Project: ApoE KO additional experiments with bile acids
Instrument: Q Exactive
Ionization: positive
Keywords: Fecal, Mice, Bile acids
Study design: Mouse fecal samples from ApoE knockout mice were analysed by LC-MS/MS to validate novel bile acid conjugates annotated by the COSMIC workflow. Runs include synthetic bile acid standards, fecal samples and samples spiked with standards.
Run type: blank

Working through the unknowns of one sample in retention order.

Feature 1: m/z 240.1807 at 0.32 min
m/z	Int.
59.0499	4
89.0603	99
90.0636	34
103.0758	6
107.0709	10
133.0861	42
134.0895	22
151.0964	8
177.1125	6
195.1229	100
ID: Likely 3,6,9,12-Tetraoxatetradecan-1-ol, CCOCCOCCOCCOCCO (C10H22O5, [M+NH4]+). (p = 0.75).
Fragment ions: 195.1229 C8H19O5+ loss of C2H7N; 177.1125 C8H17O4+ loss of C2H9NO; 151.0964 C6H15O4+ from *OCCOCCOCCO; 107.0709 C4H11O3+ from *OCCOCCO; 103.0758 C5H11O2+ from *COCCOCC; 89.0603 C4H9O2+ loss of C6H17NO3; 59.0499 C3H7O+ loss of C7H19NO4
Candidates for C10H22O5 [M+NH4]+, with the chance of each: 3,6,9,12-Tetraoxatetradecan-1-ol, CCOCCOCCOCCOCCO, p=0.75; none of these, p=0.25

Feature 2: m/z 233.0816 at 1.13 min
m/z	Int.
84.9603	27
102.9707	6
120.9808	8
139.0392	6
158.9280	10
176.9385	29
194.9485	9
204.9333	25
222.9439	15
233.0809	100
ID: No confident formula. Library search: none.

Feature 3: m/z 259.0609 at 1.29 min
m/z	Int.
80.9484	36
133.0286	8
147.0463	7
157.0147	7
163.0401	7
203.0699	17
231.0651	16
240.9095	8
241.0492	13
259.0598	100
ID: Best ion formula, uncertain: C14H11O5+. The call may need more than this one scan.

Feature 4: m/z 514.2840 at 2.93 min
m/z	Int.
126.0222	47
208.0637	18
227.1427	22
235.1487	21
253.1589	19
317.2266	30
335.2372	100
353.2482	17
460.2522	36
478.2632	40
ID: [M+H]+ of C26H43NO7S; best candidate, uncertain: 7-oxo-taurodeoxycholate, CC(CCC(=O)NCCS(=O)(=O)O)C1CCC2C3C(=O)CC4CC(O)CCC4(C)C3CC(O)C12C. Class: Steroids and steroid derivatives. (p = 0.53).
Fragment ions: 478.2632 C26H40NO5S+ loss of 2 H2O; 460.2522 C26H38NO4S+ loss of 3 H2O; 353.2482 C24H33O2+ loss of C2H11NO5S; 335.2372 C24H31O+ loss of C2H13NO6S; 317.2266 C24H29+ loss of C2H15NO7S; 253.1589 C18H21O+; 235.1487 C18H19+; 227.1427 C16H19O+; 208.0637 C7H14NO4S+; 126.0222 C2H8NO3S+
Candidates for C26H43NO7S [M+H]+, with the chance of each: 7-oxo-taurodeoxycholate, CC(CCC(=O)NCCS(=O)(=O)O)C1CCC2C3C(=O)CC4CC(O)CCC4(C)C3CC(O)C12C, p=0.53; none of these, p=0.47

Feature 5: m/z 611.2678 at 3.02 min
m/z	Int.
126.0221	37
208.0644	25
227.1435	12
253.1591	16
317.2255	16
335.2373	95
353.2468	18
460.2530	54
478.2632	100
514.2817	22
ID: Ion C26H47N2O10S2+, likely [M+NH4]+ of C26H43NO10S2; structure open. (p = 0.80).
Fragment ions: 460.2530 C22H38NO9+ loss of C4H9NOS2; 227.1435 C16H19O+; 208.0644 C7H14NO4S+; 126.0221 C2H8NO3S+

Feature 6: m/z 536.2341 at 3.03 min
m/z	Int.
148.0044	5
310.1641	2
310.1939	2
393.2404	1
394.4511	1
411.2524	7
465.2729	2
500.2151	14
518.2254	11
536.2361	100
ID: Neutral losses: H2O to 518.2254, 2 H2O to 500.2151. No confident formula. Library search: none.

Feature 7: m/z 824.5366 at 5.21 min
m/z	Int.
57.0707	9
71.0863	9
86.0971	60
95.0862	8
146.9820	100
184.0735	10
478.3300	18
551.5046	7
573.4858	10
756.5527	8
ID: By mass alone: 95.0862 C7H11+, 86.0971 C5H12N+, 71.0863 C5H11+, 57.0707 C4H9+. No confident formula. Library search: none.

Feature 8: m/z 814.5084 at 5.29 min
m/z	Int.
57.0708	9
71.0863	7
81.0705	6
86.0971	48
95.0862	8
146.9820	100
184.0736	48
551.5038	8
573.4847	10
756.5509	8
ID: By mass alone: 95.0862 C7H11+, 86.0971 C5H12N+, 81.0705 C6H9+, 71.0863 C5H11+, 57.0708 C4H9+. No confident formula. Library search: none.

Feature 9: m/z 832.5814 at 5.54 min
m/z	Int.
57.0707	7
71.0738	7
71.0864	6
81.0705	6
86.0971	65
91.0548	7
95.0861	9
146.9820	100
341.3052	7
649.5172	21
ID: Ion C46H84NNaO8P+, likely [M+Na]+ of C46H84NO8P; structure open. (p = 0.85).
Fragment ions: 341.3052 C21H41O3+; 146.9820 C2H5NaO4P+; 95.0861 C7H11+; 91.0548 C7H7+; 86.0971 C5H12N+; 81.0705 C6H9+; 71.0864 C5H11+; 57.0707 C4H9+

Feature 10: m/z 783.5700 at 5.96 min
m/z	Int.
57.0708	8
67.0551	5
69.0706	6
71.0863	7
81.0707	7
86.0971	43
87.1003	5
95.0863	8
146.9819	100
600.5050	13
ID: Probably PC 34:1, C42H82NO8P, as [M+Na]+. What was isolated is the M+1 isotope of that ion. (p = 0.79)

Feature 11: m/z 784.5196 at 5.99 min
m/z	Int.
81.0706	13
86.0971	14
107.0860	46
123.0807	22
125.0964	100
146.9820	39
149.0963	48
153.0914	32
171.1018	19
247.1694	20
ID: Tentatively COC1CC(CC2CCC(C)C(C(C)C(=O)O)O2)OC2(OC(C)(C3CCC(C)(C4OC(C5OC(O)(COC(C)=O)C(C)CC5C)CC4C)O3)CC2C)C1C or a related isomer (C42H70O12, [M+NH4]+). (p = 0.52).
Fragment ions: 247.1694 C16H23O2+; 171.1018 C9H15O3+; 153.0914 C9H13O2+; 149.0963 C10H13O+; 125.0964 C8H13O+; 123.0807 C8H11O+; 107.0860 C8H11+; 81.0706 C6H9+
Candidates for C42H70O12 [M+NH4]+, with the chance of each: COC1CC(CC2CCC(C)C(C(C)C(=O)O)O2)OC2(OC(C)(C3CCC(C)(C4OC(C5OC(O)(COC(C)=O)C(C)CC5C)CC4C)O3)CC2C)C1C, p=0.39; none of these, p=0.61

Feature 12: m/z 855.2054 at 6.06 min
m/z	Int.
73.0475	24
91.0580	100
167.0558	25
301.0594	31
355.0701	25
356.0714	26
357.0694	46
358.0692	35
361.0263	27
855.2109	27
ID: No confident formula. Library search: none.

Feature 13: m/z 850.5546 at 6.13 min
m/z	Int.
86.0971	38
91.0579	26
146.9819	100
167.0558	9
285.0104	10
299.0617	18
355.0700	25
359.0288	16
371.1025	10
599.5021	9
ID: By mass alone: 86.0971 C5H12N+. No confident formula. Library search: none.

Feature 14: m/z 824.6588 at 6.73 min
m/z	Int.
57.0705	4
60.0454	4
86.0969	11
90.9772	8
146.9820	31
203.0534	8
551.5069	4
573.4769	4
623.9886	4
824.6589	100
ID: Best ion formula, uncertain: C46H91NNaO9+. This ion alone may not settle the call.

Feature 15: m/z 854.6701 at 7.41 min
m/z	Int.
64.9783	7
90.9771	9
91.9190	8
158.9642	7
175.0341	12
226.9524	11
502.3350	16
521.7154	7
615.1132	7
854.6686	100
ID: Composition C47H93NNaO10+; not identified further. This ion alone may not settle the call.
